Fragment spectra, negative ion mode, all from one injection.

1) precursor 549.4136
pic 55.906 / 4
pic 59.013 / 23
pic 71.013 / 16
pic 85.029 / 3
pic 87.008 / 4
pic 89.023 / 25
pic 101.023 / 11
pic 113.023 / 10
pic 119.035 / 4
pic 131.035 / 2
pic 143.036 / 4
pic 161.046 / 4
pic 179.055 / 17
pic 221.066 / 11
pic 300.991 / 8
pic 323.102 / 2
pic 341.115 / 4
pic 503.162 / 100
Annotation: No formula scored well. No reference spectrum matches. The spectrum may be mixed. It comes off at 1.7 min. CE 40.

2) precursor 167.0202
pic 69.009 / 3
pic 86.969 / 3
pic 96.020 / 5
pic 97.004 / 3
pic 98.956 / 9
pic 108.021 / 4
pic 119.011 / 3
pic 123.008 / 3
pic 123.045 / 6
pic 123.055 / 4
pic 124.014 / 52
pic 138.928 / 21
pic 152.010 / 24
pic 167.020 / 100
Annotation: Losses from the precursor: HNCO to 124.014. No formula scored well. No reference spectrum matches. The spectrum may be mixed. It comes off at 1.9 min. CE 40.

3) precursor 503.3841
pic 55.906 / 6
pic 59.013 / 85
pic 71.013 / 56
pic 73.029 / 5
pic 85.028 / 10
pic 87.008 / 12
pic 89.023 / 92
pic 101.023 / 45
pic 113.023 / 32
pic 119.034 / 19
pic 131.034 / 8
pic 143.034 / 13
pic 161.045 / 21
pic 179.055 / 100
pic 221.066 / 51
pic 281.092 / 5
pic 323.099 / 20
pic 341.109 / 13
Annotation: No formula scored well. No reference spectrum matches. The spectrum may be mixed. It comes off at 1.4 min. CE 40.

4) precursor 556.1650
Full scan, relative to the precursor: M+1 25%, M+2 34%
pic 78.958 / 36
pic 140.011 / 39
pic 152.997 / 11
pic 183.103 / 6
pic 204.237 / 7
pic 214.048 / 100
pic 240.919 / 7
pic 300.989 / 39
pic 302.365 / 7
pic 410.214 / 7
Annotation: Ranked ion formulas (unconfirmed): C20H36N3O9P2S-, score 0.42. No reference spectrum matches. It comes off at 1.3 min. CE 40.

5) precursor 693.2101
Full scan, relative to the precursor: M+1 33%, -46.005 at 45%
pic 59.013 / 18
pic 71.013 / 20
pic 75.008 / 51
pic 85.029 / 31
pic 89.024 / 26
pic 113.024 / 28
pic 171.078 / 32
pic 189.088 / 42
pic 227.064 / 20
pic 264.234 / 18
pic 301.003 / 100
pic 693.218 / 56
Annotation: No formula scored well. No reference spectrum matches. It comes off at 1.4 min. CE 40.

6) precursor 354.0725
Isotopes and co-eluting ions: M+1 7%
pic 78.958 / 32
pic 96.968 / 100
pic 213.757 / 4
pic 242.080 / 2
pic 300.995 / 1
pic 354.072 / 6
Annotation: Ranked ion formulas (unconfirmed): C8H22NO10P2-, score 0.63. Under C8H22NO10P2-: peaks explained: 96.968 H2O4P-, 78.958 O3P-. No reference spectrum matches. It comes off at 1.3 min. CE 40.

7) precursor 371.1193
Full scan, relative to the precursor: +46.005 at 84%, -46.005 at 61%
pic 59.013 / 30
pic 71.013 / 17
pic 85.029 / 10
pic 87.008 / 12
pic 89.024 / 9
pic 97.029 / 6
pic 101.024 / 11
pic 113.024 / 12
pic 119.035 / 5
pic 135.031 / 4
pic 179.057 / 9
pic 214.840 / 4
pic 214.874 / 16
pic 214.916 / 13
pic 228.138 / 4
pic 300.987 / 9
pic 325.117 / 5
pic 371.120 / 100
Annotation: No formula scored well. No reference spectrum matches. It comes off at 1.4 min. CE 40.

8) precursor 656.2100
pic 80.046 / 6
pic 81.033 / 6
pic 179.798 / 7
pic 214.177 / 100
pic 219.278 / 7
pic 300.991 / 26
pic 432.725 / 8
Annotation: Ion formula probably C26H39O19-. The selected precursor is its M+1 isotope peak. It comes off at 1.6 min. CE 40.

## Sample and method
Organism or sample type: Triticum aestivum
Instrument: Thermo Q Exactive HF-X Orbitrap
Method: negative polarity, C18
Strain: Zhengmai 7698
Material: grain
Extract: 80% methanol
Sample metadata: cultivar: ZM7698; sample source: wheat grains
Study: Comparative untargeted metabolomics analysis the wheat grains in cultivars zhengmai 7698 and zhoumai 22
